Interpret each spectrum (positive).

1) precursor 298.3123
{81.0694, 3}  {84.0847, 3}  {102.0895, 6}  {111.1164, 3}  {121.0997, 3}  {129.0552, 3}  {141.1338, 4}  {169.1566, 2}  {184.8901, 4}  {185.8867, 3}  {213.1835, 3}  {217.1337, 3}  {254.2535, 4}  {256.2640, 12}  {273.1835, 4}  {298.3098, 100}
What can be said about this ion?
Ion formula C19H40NO+; adduct and structure open. A better scan would help confirm this. Retention 7.8 min.

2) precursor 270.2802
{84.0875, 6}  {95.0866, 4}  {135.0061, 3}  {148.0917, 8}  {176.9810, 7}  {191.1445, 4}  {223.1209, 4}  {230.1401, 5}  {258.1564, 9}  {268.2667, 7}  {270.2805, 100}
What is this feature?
Tentative composition C17H36NO+. A better scan would help confirm this. Retention 7.9 min.

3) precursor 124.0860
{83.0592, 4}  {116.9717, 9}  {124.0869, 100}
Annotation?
Ion formula C6H10N3+; adduct and structure open. A better scan would help confirm this. Retention 7.9 min.

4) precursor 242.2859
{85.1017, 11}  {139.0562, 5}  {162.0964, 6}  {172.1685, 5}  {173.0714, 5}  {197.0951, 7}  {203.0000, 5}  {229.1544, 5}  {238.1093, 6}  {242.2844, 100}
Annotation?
Ion formula C16H36N+; adduct and structure open. A better scan would help confirm this. Retention 8.0 min.

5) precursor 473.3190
{170.0148, 4}  {171.0163, 6}  {173.0376, 17}  {194.1588, 6}  {226.9577, 5}  {249.0665, 34} [C13H14O3P+]  {250.0733, 12}  {268.9384, 5}  {305.1305, 34} [C17H22O3P+]  {306.1331, 18}  {321.2445, 6}  {344.0961, 6}  {351.6725, 5}  {361.1952, 100} [C21H30O3P+]  {362.1349, 5}  {362.1681, 12}  {362.2000, 22}  {417.2503, 38}  {418.2267, 5}  {418.2650, 12}  {471.3378, 13}  {473.3202, 98} [precursor]
What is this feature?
C29H46O3P+; most likely C29H45O3P as [M+H]+. No structure assigned. Likely class: Benzene and substituted derivatives. Retention 8.2 min.
Ranked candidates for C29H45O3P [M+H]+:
CC(C)(C)c1ccc(OP(C)(=O)Oc2ccc(C(C)(C)C)cc2C(C)(C)C)c(C(C)(C)C)c1: 0.25
bis(2,4-ditert-butylphenyl) methyl phosphite, COP(Oc1ccc(C(C)(C)C)cc1C(C)(C)C)Oc1ccc(C(C)(C)C)cc1C(C)(C)C: 0.14
Cc1cc(C(C)(C)C)c(OP(O)Oc2ccc(C(C)(C)C)cc2C(C)(C)C)c(C(C)(C)C)c1: 0.11
not listed: 0.50

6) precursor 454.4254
{90.9754, 4}  {138.1266, 12} [C9H16N+]  {166.0846, 3}  {166.1193, 16}  {184.1351, 35}  {185.1534, 4}  {186.1513, 4}  {252.8724, 4}  {268.2979, 14} [C18H38N+]  {270.2800, 5} [C17H36NO+]  {270.3164, 42} [C18H40N+]  {271.3175, 14}  {345.1549, 5}  {408.4224, 16} [C27H54NO+ (loss of CH2O2)]  {409.4291, 7}  {436.4165, 100} [C28H54NO2+ (loss of H2O)]  {437.4176, 22}  {438.4208, 9}  {451.3775, 8}  {452.1647, 5}  {452.3801, 7}  {454.4235, 71} [precursor]
Best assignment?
C28H56NO3+; most likely C28H55NO3 as [M+H]+. No structure assigned. A better scan would help confirm this. Retention 8.2 min.
Ranked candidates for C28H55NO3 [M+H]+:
10-(octadecylamino)-10-oxodecanoic acid, CCCCCCCCCCCCCCCCCCNC(=O)CCCCCCCCC(=O)O: 0.13
4-(didodecylamino)-4-oxobutanoic acid, CCCCCCCCCCCCN(CCCCCCCCCCCC)C(=O)CCC(=O)O: 0.03
not listed: 0.84

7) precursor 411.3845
{80.9524, 9}  {107.0836, 5}  {109.1005, 100} [C8H13+]  {110.1061, 6}  {125.0283, 6}  {127.1126, 21} [C8H15O+]  {137.0560, 5}  {167.1756, 7}  {184.0722, 6}  {184.8858, 6}  {193.2002, 8}  {244.8499, 9}  {267.2656, 5}  {273.0946, 5}  {276.9519, 5}  {313.2711, 7}  {353.7960, 5}  {371.1525, 12}  {372.1702, 5}  {393.3590, 7}  {409.1156, 5}  {411.3871, 12} [precursor]
What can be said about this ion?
Tentative composition C26H51O3+. Retention 8.2 min.

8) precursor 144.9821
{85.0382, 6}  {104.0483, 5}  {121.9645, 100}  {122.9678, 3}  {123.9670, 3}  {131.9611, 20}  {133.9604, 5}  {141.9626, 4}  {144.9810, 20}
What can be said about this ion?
Likely inorganic or metal-containing ion. Retention 8.3 min.

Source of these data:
Source: Homo sapiens
Instrument: impact
Material: feces
Time: day 0
Extract: ethanol-water (9:1)
Clinical group: healthy
Method: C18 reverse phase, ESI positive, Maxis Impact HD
Title: Malawi Legume Study
